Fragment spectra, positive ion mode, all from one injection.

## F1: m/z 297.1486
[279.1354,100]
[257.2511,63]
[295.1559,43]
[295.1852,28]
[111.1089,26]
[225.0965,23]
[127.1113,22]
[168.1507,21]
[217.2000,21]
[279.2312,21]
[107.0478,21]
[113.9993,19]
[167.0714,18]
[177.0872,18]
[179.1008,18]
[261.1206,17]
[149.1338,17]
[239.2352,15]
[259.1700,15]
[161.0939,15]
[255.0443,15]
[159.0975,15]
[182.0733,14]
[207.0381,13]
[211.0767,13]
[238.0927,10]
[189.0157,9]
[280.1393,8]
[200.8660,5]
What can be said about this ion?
Best ion formula, uncertain: C19H21O3+. Some main peaks are unassigned, so the spectrum may be mixed. RT = 207 s

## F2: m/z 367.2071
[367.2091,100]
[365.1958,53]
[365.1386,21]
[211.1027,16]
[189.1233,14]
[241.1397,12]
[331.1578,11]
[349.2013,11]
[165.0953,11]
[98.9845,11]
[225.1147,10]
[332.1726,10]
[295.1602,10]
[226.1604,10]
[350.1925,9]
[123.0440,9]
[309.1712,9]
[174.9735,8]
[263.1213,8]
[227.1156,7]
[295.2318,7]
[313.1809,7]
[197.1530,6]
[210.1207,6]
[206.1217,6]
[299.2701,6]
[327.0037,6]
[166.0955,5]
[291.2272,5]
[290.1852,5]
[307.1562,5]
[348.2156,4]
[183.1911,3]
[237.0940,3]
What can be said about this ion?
Best ion formula, uncertain: C18H32NaO6+. This scan alone may not settle the call. RT = 209 s

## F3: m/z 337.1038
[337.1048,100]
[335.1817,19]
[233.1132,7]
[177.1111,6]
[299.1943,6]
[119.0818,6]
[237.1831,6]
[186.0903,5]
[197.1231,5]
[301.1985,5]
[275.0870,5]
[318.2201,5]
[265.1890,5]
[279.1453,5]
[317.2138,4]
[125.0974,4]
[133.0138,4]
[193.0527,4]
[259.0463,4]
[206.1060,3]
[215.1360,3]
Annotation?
Best ion formula, uncertain: C18H18NaO5+. Another ion of the same compound would help confirm this. RT = 215 s

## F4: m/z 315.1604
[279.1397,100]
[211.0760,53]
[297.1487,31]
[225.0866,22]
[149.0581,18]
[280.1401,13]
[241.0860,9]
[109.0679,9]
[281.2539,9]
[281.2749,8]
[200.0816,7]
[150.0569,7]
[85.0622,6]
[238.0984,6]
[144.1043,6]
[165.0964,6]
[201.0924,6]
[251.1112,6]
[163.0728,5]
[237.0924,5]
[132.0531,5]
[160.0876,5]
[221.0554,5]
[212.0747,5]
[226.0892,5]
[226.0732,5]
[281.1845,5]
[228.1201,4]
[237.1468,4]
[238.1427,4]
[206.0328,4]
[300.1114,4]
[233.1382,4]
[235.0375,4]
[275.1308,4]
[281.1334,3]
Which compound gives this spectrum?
Likely formula C19H22O4 ([M+H]+, ion C19H23O4+). This scan alone may not settle the call. RT = 205 s.
Peak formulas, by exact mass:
m/z 297.1487 C19H21O3+ (loss of H2O)
m/z 279.1397 C19H19O2+ (loss of 2 H2O)
m/z 241.0860 C15H13O3+ (loss of C4H10O)
m/z 237.0924 C16H13O2+ (loss of C3H10O2)
m/z 211.0760 C14H11O2+

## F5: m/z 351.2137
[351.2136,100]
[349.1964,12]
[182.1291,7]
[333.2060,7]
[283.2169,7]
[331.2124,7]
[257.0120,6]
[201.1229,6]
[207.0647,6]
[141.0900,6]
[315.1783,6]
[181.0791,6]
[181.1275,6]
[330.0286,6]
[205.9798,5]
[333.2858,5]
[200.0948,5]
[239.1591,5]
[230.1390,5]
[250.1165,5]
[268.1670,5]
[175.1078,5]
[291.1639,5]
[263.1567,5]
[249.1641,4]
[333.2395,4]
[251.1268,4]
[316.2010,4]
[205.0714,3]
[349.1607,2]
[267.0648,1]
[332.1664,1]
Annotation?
Best ion formula, uncertain: C20H31O5+. This scan alone may not settle the call. RT = 208 s

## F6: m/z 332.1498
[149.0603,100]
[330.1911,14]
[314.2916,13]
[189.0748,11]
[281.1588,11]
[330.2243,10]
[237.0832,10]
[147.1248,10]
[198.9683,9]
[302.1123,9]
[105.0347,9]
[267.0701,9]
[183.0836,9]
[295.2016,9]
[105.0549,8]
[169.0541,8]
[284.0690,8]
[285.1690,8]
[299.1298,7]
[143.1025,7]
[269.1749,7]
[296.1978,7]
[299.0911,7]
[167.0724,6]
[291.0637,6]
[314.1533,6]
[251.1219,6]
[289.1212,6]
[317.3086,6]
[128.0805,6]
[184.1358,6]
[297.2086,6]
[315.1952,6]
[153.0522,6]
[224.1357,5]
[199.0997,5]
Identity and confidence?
Best ion formula, uncertain: C18H22NO5+. RT = 216 s.
Peak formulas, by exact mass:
m/z 189.0748 C8H13O5+
m/z 149.0603 C9H9O2+
m/z 105.0549 C4H9O3+

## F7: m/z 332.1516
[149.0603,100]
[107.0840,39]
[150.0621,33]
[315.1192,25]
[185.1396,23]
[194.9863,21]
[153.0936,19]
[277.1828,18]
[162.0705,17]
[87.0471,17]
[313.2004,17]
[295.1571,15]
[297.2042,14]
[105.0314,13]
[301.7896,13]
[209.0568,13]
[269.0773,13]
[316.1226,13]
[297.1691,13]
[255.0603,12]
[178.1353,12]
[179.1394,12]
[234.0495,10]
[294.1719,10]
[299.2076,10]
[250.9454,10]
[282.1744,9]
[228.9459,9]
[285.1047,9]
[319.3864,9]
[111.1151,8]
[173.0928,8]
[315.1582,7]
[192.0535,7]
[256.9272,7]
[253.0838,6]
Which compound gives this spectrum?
Composition C18H22NO5+; not identified further. This scan alone may not settle the call. Some main peaks are unassigned, so the spectrum may be mixed. RT = 210 s

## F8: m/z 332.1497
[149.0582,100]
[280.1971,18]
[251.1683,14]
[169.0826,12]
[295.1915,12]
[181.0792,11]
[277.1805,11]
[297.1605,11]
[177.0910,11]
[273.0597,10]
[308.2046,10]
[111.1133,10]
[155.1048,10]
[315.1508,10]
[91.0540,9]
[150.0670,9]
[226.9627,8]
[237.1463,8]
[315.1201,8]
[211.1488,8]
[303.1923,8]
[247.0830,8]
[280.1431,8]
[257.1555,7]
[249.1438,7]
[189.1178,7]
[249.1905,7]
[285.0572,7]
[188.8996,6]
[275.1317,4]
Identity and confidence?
Best ion formula, uncertain: C18H22NO5+. RT = 212 s

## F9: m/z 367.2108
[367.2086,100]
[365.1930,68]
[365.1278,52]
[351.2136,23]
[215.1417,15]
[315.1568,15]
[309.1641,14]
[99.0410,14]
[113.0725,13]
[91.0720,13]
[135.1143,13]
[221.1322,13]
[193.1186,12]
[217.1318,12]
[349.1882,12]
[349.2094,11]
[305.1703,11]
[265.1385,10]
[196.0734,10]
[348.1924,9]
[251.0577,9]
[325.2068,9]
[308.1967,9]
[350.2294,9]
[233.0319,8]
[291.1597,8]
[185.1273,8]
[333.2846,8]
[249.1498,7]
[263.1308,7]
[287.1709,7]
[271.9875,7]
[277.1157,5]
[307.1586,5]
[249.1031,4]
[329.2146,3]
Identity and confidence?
Best ion formula, uncertain: C18H32NaO6+. This scan alone may not settle the call. RT = 210 s

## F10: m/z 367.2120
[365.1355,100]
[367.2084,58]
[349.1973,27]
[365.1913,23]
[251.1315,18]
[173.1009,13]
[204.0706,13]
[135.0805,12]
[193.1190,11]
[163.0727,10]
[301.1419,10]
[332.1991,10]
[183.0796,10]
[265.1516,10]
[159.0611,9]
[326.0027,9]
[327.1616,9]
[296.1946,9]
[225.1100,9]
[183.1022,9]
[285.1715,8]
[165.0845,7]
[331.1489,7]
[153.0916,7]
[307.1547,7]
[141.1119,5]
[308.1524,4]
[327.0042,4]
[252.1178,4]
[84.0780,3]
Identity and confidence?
Best ion formula, uncertain: C20H31O6+. This scan alone may not settle the call. Some main peaks are unassigned, so the spectrum may be mixed. RT = 212 s

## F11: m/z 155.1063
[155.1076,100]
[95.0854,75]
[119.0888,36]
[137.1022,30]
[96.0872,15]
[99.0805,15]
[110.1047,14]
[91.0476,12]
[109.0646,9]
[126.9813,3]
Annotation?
Best ion formula, uncertain: C9H15O2+. This scan alone may not settle the call. RT = 215 s

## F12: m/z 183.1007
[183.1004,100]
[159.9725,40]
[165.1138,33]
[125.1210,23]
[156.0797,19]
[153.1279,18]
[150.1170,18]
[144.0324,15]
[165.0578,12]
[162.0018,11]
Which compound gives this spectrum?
Best ion formula, uncertain: C10H15O3+. This scan alone may not settle the call. Some main peaks are unassigned, so the spectrum may be mixed. RT = 213 s

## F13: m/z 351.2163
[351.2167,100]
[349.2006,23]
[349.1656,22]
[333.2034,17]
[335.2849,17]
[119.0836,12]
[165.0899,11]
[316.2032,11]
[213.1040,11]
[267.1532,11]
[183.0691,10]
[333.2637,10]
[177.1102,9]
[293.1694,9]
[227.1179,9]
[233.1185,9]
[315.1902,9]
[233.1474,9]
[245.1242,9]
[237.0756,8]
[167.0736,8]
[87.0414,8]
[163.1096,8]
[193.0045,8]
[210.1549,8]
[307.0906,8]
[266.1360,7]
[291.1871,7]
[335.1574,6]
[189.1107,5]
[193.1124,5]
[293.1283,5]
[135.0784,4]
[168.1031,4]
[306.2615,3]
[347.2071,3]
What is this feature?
Likely formula C20H30O5 ([M+H]+, ion C20H31O5+). RT = 215 s

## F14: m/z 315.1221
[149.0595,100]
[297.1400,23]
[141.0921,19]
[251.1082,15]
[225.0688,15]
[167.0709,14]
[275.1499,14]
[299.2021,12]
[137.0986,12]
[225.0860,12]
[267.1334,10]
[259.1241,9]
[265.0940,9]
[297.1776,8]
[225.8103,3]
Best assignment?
Best ion formula, uncertain: C18H19O5+. RT = 213 s.
Peak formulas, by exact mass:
m/z 251.1082 C17H15O2+ (loss of CH2O2 + H2O)
m/z 167.0709 C9H11O3+
m/z 149.0595 C9H9O2+
m/z 141.0921 C8H13O2+

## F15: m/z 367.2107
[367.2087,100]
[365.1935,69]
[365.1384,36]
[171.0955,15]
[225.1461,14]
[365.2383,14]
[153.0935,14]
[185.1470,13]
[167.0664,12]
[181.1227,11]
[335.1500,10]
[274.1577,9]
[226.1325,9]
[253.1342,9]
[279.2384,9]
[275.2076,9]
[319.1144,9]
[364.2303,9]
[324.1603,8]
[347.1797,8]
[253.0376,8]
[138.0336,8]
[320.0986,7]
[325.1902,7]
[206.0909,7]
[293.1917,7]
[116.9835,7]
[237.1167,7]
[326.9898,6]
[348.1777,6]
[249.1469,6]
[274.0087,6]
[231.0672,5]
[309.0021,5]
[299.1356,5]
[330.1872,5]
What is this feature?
Best ion formula, uncertain: C20H31O6+. This scan alone may not settle the call. RT = 211 s

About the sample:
Mass spectrometer: maXis
Run type: blank
Data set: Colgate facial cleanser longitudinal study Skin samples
